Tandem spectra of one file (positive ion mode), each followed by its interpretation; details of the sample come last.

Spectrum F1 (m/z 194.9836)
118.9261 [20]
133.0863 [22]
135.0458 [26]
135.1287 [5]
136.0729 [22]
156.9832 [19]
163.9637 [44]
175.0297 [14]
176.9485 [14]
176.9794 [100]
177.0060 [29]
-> Likely inorganic or metal-containing ion. A better scan would help confirm this. Confidence 0.77. It comes off at 1.1 min.

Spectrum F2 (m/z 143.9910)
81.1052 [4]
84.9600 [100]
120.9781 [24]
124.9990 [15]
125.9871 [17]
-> Likely inorganic or metal-containing ion. Confidence 0.80. It comes off at 1.2 min.

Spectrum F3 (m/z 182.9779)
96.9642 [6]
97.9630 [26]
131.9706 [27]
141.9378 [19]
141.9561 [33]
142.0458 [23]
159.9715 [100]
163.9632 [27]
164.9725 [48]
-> Likely inorganic or metal-containing ion. A better scan would help confirm this. Confidence 0.72. It comes off at 1.2 min.

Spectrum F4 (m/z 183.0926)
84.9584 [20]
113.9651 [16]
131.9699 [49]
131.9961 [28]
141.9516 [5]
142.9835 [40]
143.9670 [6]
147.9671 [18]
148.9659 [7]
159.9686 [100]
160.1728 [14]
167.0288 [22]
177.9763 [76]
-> Likely inorganic or metal-containing ion. A better scan would help confirm this. Confidence 0.76. It comes off at 1.3 min.

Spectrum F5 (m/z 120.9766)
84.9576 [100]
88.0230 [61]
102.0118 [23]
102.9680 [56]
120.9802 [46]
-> Likely inorganic or metal-containing ion. A better scan would help confirm this. Confidence 0.75. It comes off at 1.5 min.

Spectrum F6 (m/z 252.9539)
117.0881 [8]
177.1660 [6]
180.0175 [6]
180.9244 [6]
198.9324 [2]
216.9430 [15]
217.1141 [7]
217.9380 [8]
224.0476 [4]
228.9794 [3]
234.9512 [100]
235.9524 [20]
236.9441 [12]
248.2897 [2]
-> Likely inorganic or metal-containing ion. Confidence 0.80. It comes off at 1.6 min.

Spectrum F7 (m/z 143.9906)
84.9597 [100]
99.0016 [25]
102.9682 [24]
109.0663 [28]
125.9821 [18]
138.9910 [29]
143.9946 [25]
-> Likely inorganic or metal-containing ion. A better scan would help confirm this. Confidence 0.59. It comes off at 1.7 min.

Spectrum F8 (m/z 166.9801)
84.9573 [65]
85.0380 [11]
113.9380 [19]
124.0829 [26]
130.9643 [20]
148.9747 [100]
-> Likely inorganic or metal-containing ion. Confidence 0.80. It comes off at 1.7 min.

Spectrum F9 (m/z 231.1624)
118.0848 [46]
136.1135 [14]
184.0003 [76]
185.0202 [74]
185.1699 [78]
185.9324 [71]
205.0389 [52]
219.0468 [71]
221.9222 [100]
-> By mass alone: 136.1135 C9H14N+. Formula: undetermined. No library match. It comes off at 1.7 min.

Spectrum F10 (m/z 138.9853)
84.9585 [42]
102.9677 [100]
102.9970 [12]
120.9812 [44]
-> Likely inorganic or metal-containing ion. A better scan would help confirm this. Confidence 0.73. It comes off at 1.7 min.

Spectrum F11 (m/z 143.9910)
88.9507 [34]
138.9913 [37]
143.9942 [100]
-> Likely inorganic or metal-containing ion. A better scan would help confirm this. Confidence 0.78. It comes off at 1.7 min.

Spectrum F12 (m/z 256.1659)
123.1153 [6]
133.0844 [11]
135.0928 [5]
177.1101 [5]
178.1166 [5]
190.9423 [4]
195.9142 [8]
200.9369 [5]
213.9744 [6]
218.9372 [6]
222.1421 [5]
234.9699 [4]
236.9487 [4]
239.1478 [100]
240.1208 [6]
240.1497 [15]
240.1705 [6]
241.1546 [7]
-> Ion formula probably C12H22N3O3+. Another ion of the same compound would help confirm this. Some main peaks are unassigned, so the spectrum may be mixed. It comes off at 1.8 min.

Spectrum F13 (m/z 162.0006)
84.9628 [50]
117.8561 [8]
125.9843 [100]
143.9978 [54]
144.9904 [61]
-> Likely inorganic or metal-containing ion. A better scan would help confirm this. Confidence 0.75. It comes off at 1.8 min.

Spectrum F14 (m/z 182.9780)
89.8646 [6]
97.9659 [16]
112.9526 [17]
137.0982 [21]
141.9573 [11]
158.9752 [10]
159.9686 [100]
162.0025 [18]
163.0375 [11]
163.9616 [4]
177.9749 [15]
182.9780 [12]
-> Likely inorganic or metal-containing ion. A better scan would help confirm this. Confidence 0.73. It comes off at 1.9 min.

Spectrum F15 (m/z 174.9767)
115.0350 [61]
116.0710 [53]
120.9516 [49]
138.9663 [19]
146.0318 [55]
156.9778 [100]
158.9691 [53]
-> Likely inorganic or metal-containing ion. A better scan would help confirm this. Confidence 0.66. It comes off at 1.9 min.

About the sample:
Organism or sample type: Homo sapiens
Instrument: maXis
Sample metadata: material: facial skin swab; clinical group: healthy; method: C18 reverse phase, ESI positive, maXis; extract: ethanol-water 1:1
Project: Shiseido skin samples
Keywords: skin, beauty products
